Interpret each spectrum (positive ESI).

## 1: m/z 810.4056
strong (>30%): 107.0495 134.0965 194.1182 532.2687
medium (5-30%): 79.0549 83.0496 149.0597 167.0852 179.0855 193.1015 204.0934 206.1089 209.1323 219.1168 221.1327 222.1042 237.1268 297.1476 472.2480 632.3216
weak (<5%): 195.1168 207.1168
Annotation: By mass alone: 134.0965 C9H12N+, 107.0495 C7H7O+, 83.0496 C5H7O+. Energy setting: 27.5.

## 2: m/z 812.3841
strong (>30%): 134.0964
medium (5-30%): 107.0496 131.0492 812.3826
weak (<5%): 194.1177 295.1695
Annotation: By mass alone: 134.0964 C9H12N+, 107.0496 C7H7O+. Energy setting: 27.5.

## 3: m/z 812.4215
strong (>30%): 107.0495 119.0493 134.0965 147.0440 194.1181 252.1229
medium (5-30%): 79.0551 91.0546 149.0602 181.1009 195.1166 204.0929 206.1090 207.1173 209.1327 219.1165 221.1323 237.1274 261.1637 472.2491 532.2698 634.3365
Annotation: By mass alone: 134.0965 C9H12N+, 107.0495 C7H7O+, 91.0546 C7H7+. Energy setting: 27.5.

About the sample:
Organism listed for the study: Taxus wallichiana var. chinensis
Mass spectrometer: Q Exactive
Title: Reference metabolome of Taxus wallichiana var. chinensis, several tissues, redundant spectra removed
